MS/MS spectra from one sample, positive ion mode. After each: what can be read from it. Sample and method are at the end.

MsmsSpectrum(title="S1", charge_state="1+", precursor_mz=455.3340, masses=[57.070,59.050,69.070,71.086,81.070,83.086,85.029,85.101,87.044,89.060,93.070,95.086,97.101,103.039,107.086,109.102,115.037,116.071,121.102,123.117,133.086,135.117,149.133,161.133,165.091,188.071,363.287,455.335], heights=[106,51,40,85,56,32,101,73,43,90,31,96,38,98,44,70,410,38,62,38,54,38,30,28,41,25,25,999], annotation=["C4H9+","C3H7O+","C5H9+","C5H11+","C6H9+","C6H11+","C4H5O2+","C6H13+","C4H7O2+","","C7H9+","C7H11+","C7H13+","C4H7O3+","C8H11+","C8H13+","C3H8NaO3+","","C9H13+","C9H15+","","C10H15+","C11H17+","C12H17+","C10H13O2+","","C21H40NaO3+","C24H48NaO6+ (precursor)"])
-> Tentative composition C24H48NaO6+. This scan alone may not settle the call. It comes off at 327 s.

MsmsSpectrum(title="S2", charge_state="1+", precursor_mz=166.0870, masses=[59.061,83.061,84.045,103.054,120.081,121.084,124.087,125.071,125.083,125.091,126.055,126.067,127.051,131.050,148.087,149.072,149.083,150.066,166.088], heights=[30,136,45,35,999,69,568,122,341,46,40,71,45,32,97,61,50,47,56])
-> [M+H]+ of C9H11NO2, probably Phenylalanine, NC(Cc1ccccc1)C(=O)O. It comes off at 331 s.

MsmsSpectrum(title="S3", charge_state="1+", precursor_mz=414.3034, masses=[56.050,57.070,60.081,69.070,71.086,81.070,83.086,85.029,86.032,95.086,97.101,99.044,104.053,109.102,119.086,123.117,133.032,149.097,150.059,189.128,298.257,355.284,366.301], heights=[120,44,108,42,35,70,49,999,49,80,38,64,359,38,36,35,194,81,482,76,30,36,59], annotation=["C3H6N+","C4H9+","C3H10N+","C5H9+","","C6H9+","C6H11+","C4H5O2+","","C7H11+","","C5H7O2+","C4H10NS+","","","","C5H9O2S+","C10H13O+","C5H12NO2S+","C13H17O+","","","C22H40NO3+"])
-> A weak lead: FA 18:1 amide of methionine, C23H43NO3S, [M+H]+. It comes off at 342 s.

MsmsSpectrum(title="S4", charge_state="1+", precursor_mz=666.6380, masses=[56.050,57.070,59.050,60.045,67.055,69.070,71.086,81.070,82.065,83.086,85.101,95.086,97.101,109.101,236.238,237.241,250.253,252.269,254.248,264.269,265.272,282.279,292.300,300.290,318.301,648.626,649.629,650.645], heights=[69,140,94,555,96,90,143,132,86,100,83,155,92,75,380,65,119,162,65,999,160,388,63,164,66,113,63,136], annotation=["C3H6N+","C4H9+","C3H7O+","C2H6NO+","C5H7+","C5H9+","C5H11+","C6H9+","C5H8N+","C6H11+","C6H13+","C7H11+","C7H13+","C8H13+","C16H30N+","","C17H32N+","C17H34N+","C16H32NO+","C18H34N+","","C18H36NO+","C20H38N+","C18H38NO2+","C18H40NO3+","","",""])
-> C42H84NO4+; most likely C42H83NO4 as [M+H]+. No structure assigned. It comes off at 351 s.

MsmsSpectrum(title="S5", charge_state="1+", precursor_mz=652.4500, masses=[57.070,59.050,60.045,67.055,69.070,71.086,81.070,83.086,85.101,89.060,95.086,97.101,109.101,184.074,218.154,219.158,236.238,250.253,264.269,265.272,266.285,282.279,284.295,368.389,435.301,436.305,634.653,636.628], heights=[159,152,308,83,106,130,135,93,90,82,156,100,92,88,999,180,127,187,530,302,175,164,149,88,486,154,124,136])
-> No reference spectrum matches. Formula: undetermined. Small ions: 109.101 C8H13+, 97.101 C7H13+, 95.086 C7H11+, 89.060 C4H9O2+, 85.101 C6H13+, 83.086 C6H11+, 81.070 C6H9+, 71.086 C5H11+, 69.070 C5H9+, 67.055 C5H7+, 60.045 C2H6NO+, 59.050 C3H7O+, 57.070 C4H9+. It comes off at 360 s.

MsmsSpectrum(title="S6", charge_state="1+", precursor_mz=638.6465, masses=[55.055,57.070,59.050,60.045,67.055,69.070,70.065,71.086,74.097,81.070,83.086,85.101,95.086,97.101,109.102,115.087,252.269,264.269,265.273,266.285,282.280,284.295,300.290,302.306,354.373,620.635,621.638,622.613], heights=[188,384,183,999,258,259,301,344,314,454,273,184,440,265,251,325,179,510,176,541,340,779,218,161,494,655,410,238], annotation=["C4H7+","C4H9+","C3H7O+","C2H6NO+","C5H7+","C5H9+","C4H8N+","C5H11+","C4H12N+","C6H9+","C6H11+","C6H13+","C7H11+","C7H13+","C8H13+","","C17H34N+","C18H34N+","","C18H36N+","C18H36NO+","C18H38NO+","C18H38NO2+","C18H40NO2+","C23H48NO+","C41H82NO2+","","C40H80NO3+"])
-> A weak lead: Cer 41:0;O2, C41H83NO3, [M+H]+. It comes off at 416 s.

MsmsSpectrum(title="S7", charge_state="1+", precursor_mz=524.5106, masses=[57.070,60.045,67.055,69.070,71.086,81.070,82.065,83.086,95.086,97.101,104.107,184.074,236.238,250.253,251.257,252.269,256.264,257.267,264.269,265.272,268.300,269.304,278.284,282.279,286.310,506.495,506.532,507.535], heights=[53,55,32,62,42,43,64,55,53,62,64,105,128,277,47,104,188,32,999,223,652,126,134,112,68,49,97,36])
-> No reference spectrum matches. Formula: undetermined. Small ions: 104.107 C5H14NO+, 97.101 C7H13+, 95.086 C7H11+, 83.086 C6H11+, 82.065 C5H8N+, 69.070 C5H9+, 60.045 C2H6NO+, 57.070 C4H9+. It comes off at 425 s.

MsmsSpectrum(title="S8", charge_state="1+", precursor_mz=576.4980, masses=[57.070,59.904,67.055,69.070,71.086,81.070,82.065,83.086,86.096,95.086,104.107,109.102,120.079,123.117,135.117,184.074,250.254,252.270,264.269,266.286,278.285,279.288,280.201,282.280,292.300,313.274,314.720,576.497], heights=[17,16,17,17,59,19,16,22,16,28,21,23,15,17,17,88,89,22,86,20,353,72,15,61,16,15,15,999], annotation=["C4H9+","","C5H7+","C5H9+","C5H11+","C6H9+","C5H8N+","C6H11+","C5H12N+","C7H11+","C5H14NO+","C8H13+","C6H11NNa+","C9H15+","C10H15+","","C17H32N+","C17H34N+","C18H34N+","C18H36N+","C19H36N+","","","C18H36NO+","C20H38N+","C19H37O3+","","C34H67NNaO4+ (precursor)"])
-> A weak lead: Cer 34:1;O3, C34H67NO4, [M+Na]+. This ion alone may not settle the call. It comes off at 439 s.

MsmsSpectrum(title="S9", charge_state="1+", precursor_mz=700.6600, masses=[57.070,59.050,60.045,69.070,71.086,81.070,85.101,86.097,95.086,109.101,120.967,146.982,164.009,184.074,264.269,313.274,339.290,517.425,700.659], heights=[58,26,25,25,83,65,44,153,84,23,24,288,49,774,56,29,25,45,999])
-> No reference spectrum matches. Formula: undetermined. Small ions: 95.086 C7H11+, 86.097 C5H12N+, 85.101 C6H13+, 81.070 C6H9+, 71.086 C5H11+, 57.070 C4H9+. It comes off at 439 s.

MsmsSpectrum(title="S10", charge_state="1+", precursor_mz=670.6127, masses=[57.070,59.050,60.045,67.055,69.070,70.066,71.086,81.070,83.086,85.101,90.037,95.086,97.101,109.101,264.269,265.273,266.285,282.280,283.283,284.295,285.299,300.290,310.310,348.293,606.618,651.648,652.655,670.612], heights=[114,113,618,118,106,66,150,148,113,76,93,173,110,102,232,88,73,338,71,77,76,108,96,76,93,140,68,999], annotation=["C4H9+","C3H7O+","C2H6NO+","C5H7+","C5H9+","C4H8N+","C5H11+","C6H9+","C6H11+","C6H13+","","C7H11+","C7H13+","C8H13+","C18H34N+","","C18H36N+","C18H36NO+","","C18H38NO+","","C18H38NO2+","C20H40NO+","","C40H80NO2+","","","C42H81NNaO3+ (precursor)"])
-> A weak lead: Cer 42:2;O2, C42H81NO3, [M+Na]+. This ion alone may not settle the call. It comes off at 452 s.

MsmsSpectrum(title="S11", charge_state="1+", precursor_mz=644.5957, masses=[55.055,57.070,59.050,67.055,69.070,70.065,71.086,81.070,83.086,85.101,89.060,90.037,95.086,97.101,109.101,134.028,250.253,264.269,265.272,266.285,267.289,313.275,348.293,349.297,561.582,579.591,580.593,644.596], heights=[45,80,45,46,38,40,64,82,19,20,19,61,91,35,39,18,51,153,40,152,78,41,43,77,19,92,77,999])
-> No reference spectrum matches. Formula: undetermined. Small ions: 109.101 C8H13+, 97.101 C7H13+, 95.086 C7H11+, 89.060 C4H9O2+, 85.101 C6H13+, 83.086 C6H11+, 81.070 C6H9+, 71.086 C5H11+, 70.065 C4H8N+, 69.070 C5H9+, 67.055 C5H7+, 59.050 C3H7O+, 57.070 C4H9+, 55.055 C4H7+. It comes off at 454 s.

MsmsSpectrum(title="S12", charge_state="1+", precursor_mz=654.6401, masses=[56.050,57.070,60.045,67.055,69.070,71.086,81.070,83.086,85.101,86.060,90.055,95.086,97.101,109.101,250.253,252.269,264.269,265.253,265.272,270.279,282.279,283.283,300.290,301.293,318.300,354.373,636.630,637.633], heights=[59,114,999,68,69,110,114,72,66,38,36,138,63,65,39,46,411,93,83,44,457,86,302,68,129,102,290,157], annotation=["C3H6N+","C4H9+","C2H6NO+","C5H7+","C5H9+","C5H11+","C6H9+","C6H11+","C6H13+","","","C7H11+","C7H13+","C8H13+","","C17H34N+","C18H34N+","C18H33O+","","C17H36NO+","C18H36NO+","","C18H38NO2+","","C18H40NO3+","C23H48NO+","C41H82NO3+",""])
-> A weak lead: Cer 41:0;O3, C41H83NO4, [M+H]+. It comes off at 457 s.

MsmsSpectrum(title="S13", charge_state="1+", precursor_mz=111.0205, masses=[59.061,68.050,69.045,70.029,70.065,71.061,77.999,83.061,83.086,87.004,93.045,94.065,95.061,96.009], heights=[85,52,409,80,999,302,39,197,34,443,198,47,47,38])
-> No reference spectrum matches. Formula: undetermined. It comes off at 461 s.

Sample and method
Source: Mus musculus
MS platform: Q Exactive
Material: feces
Title: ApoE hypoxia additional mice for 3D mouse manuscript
Keywords: bile acids, murine
